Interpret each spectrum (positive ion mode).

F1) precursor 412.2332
**Major [above 10% of base peak]** 107.0855 [C8H11+] 121.1012 [C9H13+] 123.0805 [C8H11O+] 133.1012 161.0960 [C11H13O+] 243.1389 257.1178 257.1531 271.1330 285.1127 285.1484 [C18H21O3+] 289.1434 299.1280 [C18H19O4+] 299.1642 [C19H23O3+] 303.1590 [C18H23O4+] 313.1435 [C19H21O4+ (loss of C2H13NO3)] 313.1799 [C20H25O3+ (loss of CH9NO4)] 317.1380 [C18H21O5+ (loss of C3H13NO2)] 317.1750 [C19H25O4+ (loss of C2H9NO3)] 327.1594 [C20H23O4+ (loss of CH11NO3)] 331.1536 [C19H23O5+ (loss of C2H11NO2)] 331.1908 [C20H27O4+ (loss of CH7NO3)] 335.1485 [C18H23O6+ (loss of C3H11NO)] 335.1859 [C19H27O5+ (loss of C2H7NO2)] 345.1327 345.1703 [C20H25O5+ (loss of CH9NO2)] 349.1643 [C19H25O6+ (loss of C2H9NO)] 349.2015 [C20H29O5+ (loss of CH5NO2)] 359.1482 359.1858 [C21H27O5+ (loss of 2 H2O + NH3)] 363.1434 363.1810 [C20H27O6+ (loss of CH7NO)] 377.1587 377.1971 [C21H29O6+ (loss of H2O + NH3)] 395.1696 395.2087
-> Likely formula C21H30O7 ([M+NH4]+, ion C21H34NO7+). Estimated probability 0.97. RT = 435 s

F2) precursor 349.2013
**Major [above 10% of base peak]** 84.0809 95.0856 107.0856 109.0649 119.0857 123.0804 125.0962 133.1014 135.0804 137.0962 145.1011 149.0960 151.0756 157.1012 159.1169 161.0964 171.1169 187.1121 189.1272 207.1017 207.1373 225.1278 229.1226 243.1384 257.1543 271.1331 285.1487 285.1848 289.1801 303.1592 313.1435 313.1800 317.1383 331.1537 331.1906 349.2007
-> Mass differences fit H2O to 331.1906, 2 H2O to 313.1800, C2H6O to 303.1592, C2H4O2 to 289.1801. Low-mass fragments fit 171.1169 C13H15+, 159.1169 C12H15+, 157.1012 C12H13+, 151.0756 C9H11O2+, 149.0960 C10H13O+, 137.0962 C9H13O+, 135.0804 C9H11O+, 125.0962 C8H13O+, 123.0804 C8H11O+, 119.0857 C9H11+, 109.0649 C7H9O+, 107.0856 C8H11+, 95.0856 C7H11+, 84.0809 C5H10N+. Commonly read as 84.0809 (lysine or pipecolate immonium), though other structures fit. RT = 439 s

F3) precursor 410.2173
**Major [above 10% of base peak]** 93.0700 [C7H9+] 107.0493 [C7H7O+] 107.0856 [C8H11+] 109.0652 [C7H9O+] 119.0857 [C9H11+] 123.0804 [C8H11O+] 133.1012 161.0961 [C11H13O+] 171.1167 [C13H15+] 179.1067 [C11H15O2+] 200.0822 229.1227 [C15H17O2+] 257.1541 [C17H21O2+] 271.1689 [C18H23O2+] 278.1292 299.1641 [C19H23O3+] 303.1584 [C18H23O4+] 313.1794 [C20H25O3+ (loss of CH7NO4)] 317.1378 [C18H21O5+ (loss of C3H11NO2)] 317.1745 [C19H25O4+ (loss of C2H7NO3)] 327.1595 [C20H23O4+ (loss of CH9NO3)] 331.1528 331.1903 [C20H27O4+ (loss of CH5NO3)] 335.1483 [C18H23O6+ (loss of C3H9NO)] 335.1855 [C19H27O5+ (loss of C2H5NO2)] 345.1322 345.1697 [C20H25O5+ (loss of CH7NO2)] 349.1633 349.2010 [C20H29O5+ (loss of CH3NO2)] 359.1850 363.1426 363.1802 [C20H27O6+ (loss of CH5NO)] 377.1572 377.1956 395.1642 395.2160
-> Likely formula C21H28O7 ([M+NH4]+, ion C21H32NO7+). This scan alone may not settle the call. Estimated probability 0.86. RT = 472 s

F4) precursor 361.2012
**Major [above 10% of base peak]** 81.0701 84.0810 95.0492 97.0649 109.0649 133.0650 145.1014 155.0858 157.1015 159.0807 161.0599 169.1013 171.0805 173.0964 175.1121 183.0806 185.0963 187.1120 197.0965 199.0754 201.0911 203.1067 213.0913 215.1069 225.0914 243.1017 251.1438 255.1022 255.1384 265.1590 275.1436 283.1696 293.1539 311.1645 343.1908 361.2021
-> Mass differences fit H2O to 343.1908. Low-mass fragments fit 169.1013 C13H13+, 157.1015 C12H13+, 155.0858 C12H11+, 109.0649 C7H9O+, 97.0649 C6H9O+, 95.0492 C6H7O+, 84.0810 C5H10N+, 81.0701 C6H9+. Commonly read as 84.0810 (lysine or pipecolate immonium), though other structures fit. RT = 473 s

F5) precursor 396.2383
**Major [above 10% of base peak]** 81.0702 [C6H9+] 95.0492 [C6H7O+] 107.0855 [C8H11+] 109.0649 [C7H9O+] 119.0856 [C9H11+] 121.1013 [C9H13+] 123.0807 [C8H11O+] 145.1012 157.1015 [C12H13+] 159.1169 [C12H15+] 173.0963 [C12H13O+] 201.0909 [C13H13O2+] 203.1067 [C13H15O2+] 215.1075 [C14H15O2+] 255.1386 283.1693 [C19H23O2+] 287.1642 [C18H23O3+] 301.1436 [C18H21O4+ (loss of C3H13NO2)] 301.1799 [C19H25O3+ (loss of C2H9NO3)] 311.1644 [C20H23O3+ (loss of CH11NO3)] 315.1591 [C19H23O4+ (loss of C2H11NO2)] 315.1955 [C20H27O3+ (loss of CH7NO3)] 319.1543 [C18H23O5+ (loss of C3H11NO)] 329.1380 329.1752 [C20H25O4+ (loss of CH9NO2)] 333.1696 [C19H25O5+ (loss of C2H9NO)] 333.2063 [C20H29O4+ (loss of CH5NO2)] 343.1534 343.1905 [C21H27O4+ (loss of 2 H2O + NH3)] 347.1484 347.1857 [C20H27O5+ (loss of CH7NO)] 361.1642 361.2018 [C21H29O5+ (loss of H2O + NH3)] 364.2633 379.1747 379.2133 [C21H31O6+ (loss of NH3)]
-> Likely formula C21H30O6 ([M+NH4]+, ion C21H34NO6+). Estimated probability 0.97. RT = 473 s

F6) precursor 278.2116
**Major [above 10% of base peak]** 161.1327 [C12H17+] 201.1639 [C15H21+ (loss of C2H7NO2)] 219.1748 [C15H23O+ (loss of C2H5NO)] 236.2011 [C15H26NO+ (loss of C2H2O)] 261.1488 278.2116 [C17H28NO2+ (precursor)]
**Minor [below 10%]** 81.0702 [C6H9+] 83.0495 [C5H7O+] 93.0701 [C7H9+] 95.0857 [C7H11+] 107.0856 [C8H11+] 119.0858 [C9H11+] 121.1013 [C9H13+] 133.1012 135.1169 [C10H15+] 137.1327 [C10H17+] 140.1071 [C8H14NO+] 145.1012 151.1119 [C10H15O+] 159.0804 159.1168 [C12H15+] 163.1118 [C11H15O+] 169.0862 173.1325 [C13H17+] 175.1487 [C13H19+] 177.1640 [C13H21+] 197.1096 201.1280 [C14H17O+ (loss of C3H11NO)] 205.0864 215.1205 215.1434 [C15H19O+ (loss of C2H9NO)] 229.1073 243.1385 246.1130 260.1329 260.2007 [C17H26NO+ (loss of H2O)]
-> Likely formula C17H27NO2 ([M+H]+, ion C17H28NO2+). Estimated probability 0.88. RT = 474 s

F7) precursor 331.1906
**Major [above 10% of base peak]** 95.0856 [C7H11+] 107.0856 [C8H11+] 119.0857 [C9H11+] 121.1013 [C9H13+] 133.1012 135.0806 [C9H11O+] 145.1014 151.0755 [C9H11O2+] 157.1015 [C12H13+] 159.1171 [C12H15+] 177.0341 203.1433 [C14H19O+] 229.1229 [C15H17O2+] 257.9502 271.1682 285.1850 [C19H25O2+ (loss of CH2O2)] 295.1685 [C20H23O2+ (loss of 2 H2O)] 313.1795 [C20H25O3+ (loss of H2O)] 331.1900 [C20H27O4+ (precursor)]
**Minor [below 10%]** 93.0700 [C7H9+] 95.0492 [C6H7O+] 97.0650 [C6H9O+] 105.0700 [C8H9+] 143.0857 [C11H11+] 161.0964 [C11H13O+] 171.1171 [C13H15+] 173.0962 [C12H13O+] 183.1166 [C14H15+] 185.1324 [C14H17+] 187.1116 [C13H15O+] 211.1119 [C15H15O+] 215.1077 [C14H15O2+] 267.1739 [C19H23O+ (loss of CH2O2 + H2O)] 271.1349 299.1646 [C19H23O3+ (loss of CH4O)] 313.1435
-> Ion formula C20H27O4+; adduct and structure open. Estimated probability 1.00. RT = 520 s

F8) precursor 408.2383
**Major [above 10% of base peak]** 81.0702 [C6H9+] 95.0856 [C7H11+] 107.0856 [C8H11+] 109.0649 [C7H9O+] 119.0857 [C9H11+] 121.1012 [C9H13+] 133.1012 135.0805 [C9H11O+] 137.0962 [C9H13O+] 145.1014 149.0964 [C10H13O+] 161.0963 [C11H13O+] 165.0916 [C10H13O2+] 173.0963 [C12H13O+] 177.0915 [C11H13O2+] 179.1071 [C11H15O2+] 299.1640 [C19H23O3+] 313.1800 [C20H25O3+ (loss of C2H9NO3)] 325.2169 327.1592 [C20H23O4+ (loss of C2H11NO2)] 327.1957 [C21H27O3+ (loss of CH7NO3)] 331.1528 331.1906 [C20H27O4+ (loss of C2H7NO2)] 337.2172 341.1747 [C21H25O4+ (loss of CH9NO2)] 345.1687 345.2064 [C21H29O4+ (loss of CH5NO2)] 355.1904 [C22H27O4+ (loss of 2 H2O + NH3)] 355.2279 359.1482 359.1861 [C21H27O5+ (loss of CH7NO)] 373.1634 373.2008 [C22H29O5+ (loss of H2O + NH3)] 391.1726 391.2149 408.2370 [C22H34NO6+ (precursor)]
-> Likely formula C22H30O6 ([M+NH4]+, ion C22H34NO6+). Estimated probability 0.96. RT = 520 s

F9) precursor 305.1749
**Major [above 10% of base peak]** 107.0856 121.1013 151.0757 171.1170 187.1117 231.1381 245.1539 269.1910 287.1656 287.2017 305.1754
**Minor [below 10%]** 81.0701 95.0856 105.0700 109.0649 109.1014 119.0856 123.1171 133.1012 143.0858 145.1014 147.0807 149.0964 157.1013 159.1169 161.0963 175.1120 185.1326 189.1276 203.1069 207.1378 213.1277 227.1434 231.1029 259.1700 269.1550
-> Ion formula C18H25O4+; adduct and structure open. RT = 525 s

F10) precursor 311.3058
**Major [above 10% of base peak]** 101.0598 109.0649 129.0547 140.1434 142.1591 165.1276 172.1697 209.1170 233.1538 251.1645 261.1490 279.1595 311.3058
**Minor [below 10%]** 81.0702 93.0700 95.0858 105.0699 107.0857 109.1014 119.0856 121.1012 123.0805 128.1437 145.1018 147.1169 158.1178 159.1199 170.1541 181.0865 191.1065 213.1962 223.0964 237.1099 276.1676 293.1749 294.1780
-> Ion formula C19H39N2O+; adduct and structure open. This scan alone may not settle the call. Much of the strong signal is not assigned to this ion. RT = 527 s

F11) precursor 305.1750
**Major [above 10% of base peak]** 81.0699 [C6H9+] 93.0699 [C7H9+] 95.0856 [C7H11+] 107.0857 [C8H11+] 109.0649 [C7H9O+] 109.1013 [C8H13+] 119.0853 [C9H11+] 121.1013 [C9H13+] 125.0962 [C8H13O+] 133.1013 135.0803 [C9H11O+] 145.1011 149.0600 [C9H9O2+] 151.0756 [C9H11O2+] 157.1013 [C12H13+] 159.1172 [C12H15+] 161.0961 [C11H13O+] 163.0754 [C10H11O2+] 171.1169 [C13H15+] 185.1330 [C14H17+] 187.1118 [C13H15O+] 189.1277 [C13H17O+] 199.1692 203.1076 [C13H15O2+] 227.1067 [C15H15O2+ (loss of C3H10O2)] 227.1430 [C16H19O+ (loss of C2H6O3)] 231.1390 [C15H19O2+ (loss of C3H6O2)] 245.1172 [C15H17O3+ (loss of C3H8O)] 245.1537 [C16H21O2+ (loss of C2H4O2)] 247.1331 [C15H19O3+ (loss of C3H6O)] 257.2671 259.1696 [C17H23O2+ (loss of CH2O2)] 269.1537 [C18H21O2+ (loss of 2 H2O)] 287.1641 [C18H23O3+ (loss of H2O)] 287.2004 305.1746 [C18H25O4+ (precursor)]
-> Ion formula C18H25O4+; adduct and structure open. Estimated probability 0.99. RT = 531 s

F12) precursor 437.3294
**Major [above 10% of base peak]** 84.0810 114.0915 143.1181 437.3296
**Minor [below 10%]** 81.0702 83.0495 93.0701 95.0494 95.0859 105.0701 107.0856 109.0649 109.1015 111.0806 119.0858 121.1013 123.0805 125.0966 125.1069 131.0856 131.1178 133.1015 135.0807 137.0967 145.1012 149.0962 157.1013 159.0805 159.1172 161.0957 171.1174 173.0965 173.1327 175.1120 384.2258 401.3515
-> Low-mass fragments fit 143.1181 C7H15N2O+, 114.0915 C6H12NO+, 84.0810 C5H10N+. Commonly read as 84.0810 (lysine or pipecolate immonium), though other structures fit. RT = 540 s

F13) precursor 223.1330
**Major [above 10% of base peak]** 121.1013 [C9H13+] 149.0236 223.1332 [C13H19O3+ (precursor)]
**Minor [below 10%]** 81.0700 [C6H9+] 83.0858 [C6H11+] 93.0700 [C7H9+] 95.0857 [C7H11+] 97.0649 [C6H9O+] 105.0700 [C8H9+] 107.0857 [C8H11+] 109.0649 [C7H9O+] 109.1015 [C8H13+] 111.0442 [C6H7O2+] 119.0857 [C9H11+] 121.0649 [C8H9O+] 123.0805 [C8H11O+] 125.0599 [C7H9O2+ (loss of C6H10O)] 131.0858 [C10H11+ (loss of C3H8O3)] 133.1014 135.0807 [C9H11O+ (loss of C4H8O2)] 135.1170 [C10H15+ (loss of C3H4O3)] 145.1015 147.1171 [C11H15+ (loss of C2H4O3)] 149.0963 [C10H13O+ (loss of C3H6O2)] 149.1328 [C11H17+ (loss of C2H2O3)] 153.0549 [C8H9O3+ (loss of C5H10)] 159.1171 [C12H15+ (loss of CH2O2 + H2O)] 163.0755 [C10H11O2+ (loss of C3H8O)] 163.1120 [C11H15O+ (loss of C2H4O2)] 167.0704 [C9H11O3+ (loss of C4H8)] 177.0548 177.1278 [C12H17O+ (loss of CH2O2)] 187.1482 191.1069 [C12H15O2+ (loss of CH4O)] 205.1232 [C13H17O2+ (loss of H2O)] 205.1593
-> Ion formula C13H19O3+; adduct and structure open. May be an in-source fragment. Estimated probability 1.00. RT = 541 s

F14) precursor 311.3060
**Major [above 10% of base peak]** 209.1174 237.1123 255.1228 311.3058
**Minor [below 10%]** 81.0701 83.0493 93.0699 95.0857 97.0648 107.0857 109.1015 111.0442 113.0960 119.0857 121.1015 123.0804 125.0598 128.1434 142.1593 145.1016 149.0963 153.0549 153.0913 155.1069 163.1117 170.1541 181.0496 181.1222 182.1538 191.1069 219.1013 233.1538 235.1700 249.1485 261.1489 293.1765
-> Ion formula C19H39N2O+; adduct and structure open. This scan alone may not settle the call. Much of the strong signal is not assigned to this ion. RT = 547 s

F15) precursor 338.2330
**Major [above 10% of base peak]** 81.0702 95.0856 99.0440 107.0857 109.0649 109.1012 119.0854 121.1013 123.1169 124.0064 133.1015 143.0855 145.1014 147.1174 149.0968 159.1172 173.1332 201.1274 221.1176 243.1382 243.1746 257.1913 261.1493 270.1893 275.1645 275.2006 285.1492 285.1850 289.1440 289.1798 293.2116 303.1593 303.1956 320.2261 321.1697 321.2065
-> Mass differences fit NH3 to 321.2065, H2O + NH3 to 303.1956, CH3NO to 293.2116. Low-mass fragments fit 173.1332 C13H17+, 159.1172 C12H15+, 149.0968 C10H13O+, 147.1174 C11H15+, 123.1169 C9H15+, 121.1013 C9H13+, 119.0854 C9H11+, 109.1012 C8H13+, 109.0649 C7H9O+, 107.0857 C8H11+, 99.0440 C5H7O2+, 95.0856 C7H11+, 81.0702 C6H9+. RT = 556 s

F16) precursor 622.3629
**Major [above 10% of base peak]** 81.0701 [C6H9+] 83.0495 [C5H7O+] 93.0700 [C7H9+] 95.0490 [C6H7O+] 95.0854 [C7H11+] 97.0650 [C6H9O+] 107.0856 [C8H11+] 109.0647 [C7H9O+] 111.0441 [C6H7O2+] 119.0854 [C9H11+] 121.0649 [C8H9O+] 121.1015 [C9H13+] 123.1169 [C9H15+] 129.0546 [C6H9O3+] 133.1013 135.0806 [C9H11O+] 135.1169 [C10H15+] 137.0962 [C9H13O+] 139.0753 [C8H11O2+] 143.0707 [C7H11O3+] 145.1011 147.1169 [C11H15+] 149.0964 [C10H13O+] 161.0962 [C11H13O+] 169.0859 [C9H13O3+] 184.0732 [C9H12O4+•] 187.0966 [C9H15O4+] 201.1123 [C10H17O4+] 245.1384 [C12H21O5+] 401.2179 [C20H33O8+] 439.3213 [C29H43O3+] 457.3320 [C29H45O4+] 475.3421 [C29H47O5+] 493.3526 [C29H49O6+] 507.3680 587.3020
-> Tentative composition C30H56NO10S+. Estimated probability 0.75. RT = 578 s

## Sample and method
Source given for the study: Ocean Environmental Samples
Mass spectrometer: Q Exactive
Sample: method: Q Exactive LC-MS
Title: 220420 PlumesBlooms EnvMetabOrbi
